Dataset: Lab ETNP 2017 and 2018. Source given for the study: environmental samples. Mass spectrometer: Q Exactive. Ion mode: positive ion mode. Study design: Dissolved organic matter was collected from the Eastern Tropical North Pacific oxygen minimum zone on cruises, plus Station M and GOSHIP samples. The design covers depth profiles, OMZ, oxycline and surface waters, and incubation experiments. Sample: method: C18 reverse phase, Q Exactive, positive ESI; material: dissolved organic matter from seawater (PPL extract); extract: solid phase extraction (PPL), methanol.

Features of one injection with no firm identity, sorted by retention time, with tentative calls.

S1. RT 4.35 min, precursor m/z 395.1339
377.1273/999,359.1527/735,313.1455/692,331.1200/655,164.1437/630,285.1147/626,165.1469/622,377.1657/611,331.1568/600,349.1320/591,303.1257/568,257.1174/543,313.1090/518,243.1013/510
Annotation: Ion formula C19H23O9+; adduct and structure open. This scan alone may not settle the call.

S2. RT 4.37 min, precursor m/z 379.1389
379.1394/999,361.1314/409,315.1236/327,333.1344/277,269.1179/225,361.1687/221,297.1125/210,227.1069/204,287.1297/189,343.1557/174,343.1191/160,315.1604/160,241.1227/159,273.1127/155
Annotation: Ion formula C19H23O8+; adduct and structure open. (p = 0.98).
Fragment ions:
  227.1069 C15H15O2+ (loss of C4H8O6)
  241.1227 C16H17O2+ (loss of C3H6O6)
  269.1179 C17H17O3+ (loss of C2H6O5)
  273.1127 C16H17O4+ (loss of C3H6O4)
  297.1125 C18H17O4+ (loss of CH6O4)
  315.1236 C18H19O5+ (loss of CH2O2 + H2O)
  333.1344 C18H21O6+ (loss of CH2O2)
  379.1394 C19H23O8+ (precursor)

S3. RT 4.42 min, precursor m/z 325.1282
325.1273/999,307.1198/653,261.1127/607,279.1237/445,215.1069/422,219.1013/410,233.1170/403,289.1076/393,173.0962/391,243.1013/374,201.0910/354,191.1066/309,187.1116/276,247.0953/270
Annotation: Ion C16H21O7+, likely [M+H]+ of C16H20O7; structure open. (p = 0.85).
Fragment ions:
  173.0962 C12H13O+ (loss of C4H8O6)
  187.1116 C13H15O+ (loss of C3H6O6)
  191.1066 C12H15O2+ (loss of C4H6O5)
  201.0910 C13H13O2+ (loss of C3H8O5)
  215.1069 C14H15O2+ (loss of C2H6O5)
  219.1013 C13H15O3+ (loss of C3H6O4)
  233.1170 C14H17O3+ (loss of C2H4O4)
  243.1013 C15H15O3+ (loss of CH6O4)
  261.1127 C15H17O4+ (loss of CH2O2 + H2O)
  279.1237 C15H19O5+ (loss of CH2O2)
  289.1076 C16H17O5+ (loss of 2 H2O)
  325.1273 C16H21O7+ (precursor)

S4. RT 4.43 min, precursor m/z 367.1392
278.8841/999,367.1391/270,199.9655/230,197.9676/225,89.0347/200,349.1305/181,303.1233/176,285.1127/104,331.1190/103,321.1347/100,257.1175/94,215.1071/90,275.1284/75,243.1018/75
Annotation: Ion C18H23O8+, likely [M+H]+ of C18H22O8; structure open. Much of the strong signal is not assigned to this ion.

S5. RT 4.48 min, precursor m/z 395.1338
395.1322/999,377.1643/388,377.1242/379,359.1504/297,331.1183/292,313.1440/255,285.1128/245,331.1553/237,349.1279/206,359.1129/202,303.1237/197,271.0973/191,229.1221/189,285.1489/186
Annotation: Ion C19H23O9+, likely [M+H]+ of C19H22O9; structure open. (p = 0.94).
Fragment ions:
  229.1221 C15H17O2+ (loss of C4H6O7)
  271.0973 C16H15O4+ (loss of C3H8O5)
  285.1128 C17H17O4+ (loss of C2H6O5)
  303.1237 C17H19O5+ (loss of C2H4O4)
  331.1183 C18H19O6+ (loss of CH2O2 + H2O)
  349.1279 C18H21O7+ (loss of CH2O2)
  359.1129 C19H19O7+ (loss of 2 H2O)
  377.1242 C19H21O8+ (loss of H2O)
  395.1322 C19H23O9+ (precursor)

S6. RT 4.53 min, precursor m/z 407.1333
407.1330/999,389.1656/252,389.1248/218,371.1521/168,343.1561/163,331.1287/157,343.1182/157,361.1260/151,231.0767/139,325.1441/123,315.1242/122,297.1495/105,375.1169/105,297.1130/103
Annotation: Best ion formula, uncertain: C20H23O9+.

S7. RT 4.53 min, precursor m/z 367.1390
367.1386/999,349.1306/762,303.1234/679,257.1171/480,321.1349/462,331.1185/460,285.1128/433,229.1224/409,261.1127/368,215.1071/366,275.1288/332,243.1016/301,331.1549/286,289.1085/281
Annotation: Ion C18H23O8+, likely [M+H]+ of C18H22O8; structure open. (p = 0.89).
Fragment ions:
  215.1071 C14H15O2+ (loss of C4H8O6)
  229.1224 C15H17O2+ (loss of C3H6O6)
  243.1016 C15H15O3+ (loss of C3H8O5)
  257.1171 C16H17O3+ (loss of C2H6O5)
  261.1127 C15H17O4+ (loss of C3H6O4)
  275.1288 C16H19O4+ (loss of C2H4O4)
  285.1128 C17H17O4+ (loss of CH6O4)
  303.1234 C17H19O5+ (loss of CH2O2 + H2O)
  331.1185 C18H19O6+ (loss of 2 H2O)
  367.1386 C18H23O8+ (precursor)

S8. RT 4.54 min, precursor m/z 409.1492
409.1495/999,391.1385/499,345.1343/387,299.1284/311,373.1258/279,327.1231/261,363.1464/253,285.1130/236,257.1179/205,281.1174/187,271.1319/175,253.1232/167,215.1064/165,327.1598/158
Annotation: Tentatively Eurycomanone, C=C1C(O)C2(O)OCC34C(CC5C(C)=CC(=O)C(O)C5(C)C23)OC(=O)C(O)C14O or a related isomer (C20H24O9, [M+H]+). (p = 0.57).
Fragment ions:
  215.1064 C14H15O2+ (loss of C6H10O7)
  253.1232 C17H17O2+ (loss of C3H8O7)
  257.1179 C16H17O3+ (loss of C4H8O6)
  281.1174 C18H17O3+ (loss of C2H8O6)
  285.1130 C17H17O4+ (loss of C3H8O5)
  299.1284 C18H19O4+ (loss of C2H6O5)
  327.1231 C19H19O5+ (loss of CH6O4)
  345.1343 C19H21O6+ (loss of CH2O2 + H2O)
  391.1385 C20H23O8+ (loss of H2O)
  409.1495 C20H25O9+ (precursor)
Ranked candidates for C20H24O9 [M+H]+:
  Eurycomanone, C=C1C(O)C2(O)OCC34C(CC5C(C)=CC(=O)C(O)C5(C)C23)OC(=O)C(O)C14O 19%
  CC1C(=O)OC2C(O)C34C5CC(C(C)(C)C)C36CC(=O)OC6OC4(C(=O)O5)C12O 9%
  CC1=CC(=O)C(O)C2(C)C1CC1OC(=O)C(O)C3(O)C(C)C4(O)C(=O)OCC13C42 7%
  none of these 65%

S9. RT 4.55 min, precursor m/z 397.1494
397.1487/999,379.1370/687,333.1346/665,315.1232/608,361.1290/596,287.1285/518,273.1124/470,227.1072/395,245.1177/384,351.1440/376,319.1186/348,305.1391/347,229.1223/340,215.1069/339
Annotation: Ion C19H25O9+, likely [M+H]+ of C19H24O9; structure open. (p = 0.97).
Fragment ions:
  215.1069 C14H15O2+ (loss of C5H10O7)
  227.1072 C15H15O2+ (loss of C4H10O7)
  229.1223 C15H17O2+ (loss of C4H8O7)
  245.1177 C15H17O3+ (loss of C4H8O6)
  273.1124 C16H17O4+ (loss of C3H8O5)
  287.1285 C17H19O4+ (loss of C2H6O5)
  305.1391 C17H21O5+ (loss of C2H4O4)
  315.1232 C18H19O5+ (loss of CH6O4)
  319.1186 C17H19O6+ (loss of C2H6O3)
  351.1440 C18H23O7+ (loss of CH2O2)
  361.1290 C19H21O7+ (loss of 2 H2O)
  397.1487 C19H25O9+ (precursor)

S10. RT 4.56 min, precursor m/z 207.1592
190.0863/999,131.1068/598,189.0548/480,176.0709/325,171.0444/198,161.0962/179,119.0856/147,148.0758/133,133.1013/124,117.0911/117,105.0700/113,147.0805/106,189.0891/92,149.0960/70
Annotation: Ion C10H23O4+, likely [M+H]+ of C10H22O4; structure open. Much of the strong signal is not assigned to this ion.

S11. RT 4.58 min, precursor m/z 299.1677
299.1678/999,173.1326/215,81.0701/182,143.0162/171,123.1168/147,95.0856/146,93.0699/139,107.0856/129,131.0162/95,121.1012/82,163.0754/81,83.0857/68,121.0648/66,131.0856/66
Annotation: Best ion formula, uncertain: C16H27O3S+. (p = 0.75).
Fragment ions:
  81.0701 C6H9+
  83.0857 C6H11+
  93.0699 C7H9+
  95.0856 C7H11+
  107.0856 C8H11+ (loss of C8H16O3S)
  121.0648 C8H9O+ (loss of C8H18O2S)
  121.1012 C9H13+ (loss of C7H14O3S)
  123.1168 C9H15+ (loss of C7H12O3S)
  131.0162 C5H7O2S+ (loss of C11H20O)
  131.0856 C10H11+ (loss of C6H16O3S)
  143.0162 C6H7O2S+ (loss of C10H20O)
  163.0754 C10H11O2+ (loss of C6H16OS)
  173.1326 C13H17+ (loss of C3H10O3S)
  299.1678 C16H27O3S+ (precursor)

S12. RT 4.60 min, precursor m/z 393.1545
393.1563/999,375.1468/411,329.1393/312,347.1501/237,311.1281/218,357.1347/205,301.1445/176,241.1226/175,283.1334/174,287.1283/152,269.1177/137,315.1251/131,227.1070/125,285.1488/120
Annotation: Ion formula C20H25O8+; adduct and structure open. (p = 1.00).
Fragment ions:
  227.1070 C15H15O2+ (loss of C5H10O6)
  241.1226 C16H17O2+ (loss of C4H8O6)
  269.1177 C17H17O3+ (loss of C3H8O5)
  283.1334 C18H19O3+ (loss of C2H6O5)
  285.1488 C18H21O3+ (loss of C2H4O5)
  287.1283 C17H19O4+ (loss of C3H6O4)
  301.1445 C18H21O4+ (loss of C2H4O4)
  311.1281 C19H19O4+ (loss of CH6O4)
  329.1393 C19H21O5+ (loss of CH2O2 + H2O)
  347.1501 C19H23O6+ (loss of CH2O2)
  393.1563 C20H25O8+ (precursor)

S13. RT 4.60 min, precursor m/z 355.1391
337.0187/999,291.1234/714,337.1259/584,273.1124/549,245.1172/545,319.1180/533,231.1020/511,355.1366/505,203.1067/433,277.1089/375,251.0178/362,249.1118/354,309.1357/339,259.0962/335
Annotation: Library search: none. No confident formula. Neutral losses: 2 H2O to 319.1180, CH2O2 + H2O to 291.1234.

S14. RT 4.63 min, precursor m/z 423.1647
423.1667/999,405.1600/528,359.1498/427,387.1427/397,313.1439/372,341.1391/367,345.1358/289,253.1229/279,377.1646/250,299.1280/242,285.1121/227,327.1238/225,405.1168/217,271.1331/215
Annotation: Ion C21H27O9+, likely [M+H]+ of C21H26O9; structure open. Class: Prenol lipids. (p = 0.91).
Fragment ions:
  253.1229 C17H17O2+ (loss of C4H10O7)
  271.1331 C17H19O3+ (loss of C4H8O6)
  285.1121 C17H17O4+ (loss of C4H10O5)
  299.1280 C18H19O4+ (loss of C3H8O5)
  313.1439 C19H21O4+ (loss of C2H6O5)
  327.1238 C19H19O5+ (loss of C2H8O4)
  341.1391 C20H21O5+ (loss of CH6O4)
  359.1498 C20H23O6+ (loss of CH2O2 + H2O)
  423.1667 C21H27O9+ (precursor)

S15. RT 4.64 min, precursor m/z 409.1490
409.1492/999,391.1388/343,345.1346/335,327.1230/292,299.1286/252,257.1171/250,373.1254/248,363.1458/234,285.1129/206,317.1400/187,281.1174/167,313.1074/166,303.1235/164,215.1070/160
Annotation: Tentatively Eurycomanone, C=C1C(O)C2(O)OCC34C(CC5C(C)=CC(=O)C(O)C5(C)C23)OC(=O)C(O)C14O or a related isomer (C20H24O9, [M+H]+). (p = 0.56).
Fragment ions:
  215.1070 C14H15O2+ (loss of C6H10O7)
  257.1171 C16H17O3+ (loss of C4H8O6)
  281.1174 C18H17O3+ (loss of C2H8O6)
  285.1129 C17H17O4+ (loss of C3H8O5)
  299.1286 C18H19O4+ (loss of C2H6O5)
  303.1235 C17H19O5+ (loss of C3H6O4)
  313.1074 C18H17O5+ (loss of C2H8O4)
  327.1230 C19H19O5+ (loss of CH6O4)
  345.1346 C19H21O6+ (loss of CH2O2 + H2O)
  391.1388 C20H23O8+ (loss of H2O)
  409.1492 C20H25O9+ (precursor)
Ranked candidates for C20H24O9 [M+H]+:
  Eurycomanone, C=C1C(O)C2(O)OCC34C(CC5C(C)=CC(=O)C(O)C5(C)C23)OC(=O)C(O)C14O 19%
  CC1C(=O)OC2C(O)C34C5CC(C(C)(C)C)C36CC(=O)OC6OC4(C(=O)O5)C12O 9%
  CC1=CC(=O)C(O)C2(C)C1CC1OC(=O)C(O)C3(O)C(C)C4(O)C(=O)OCC13C42 7%
  none of these 65%
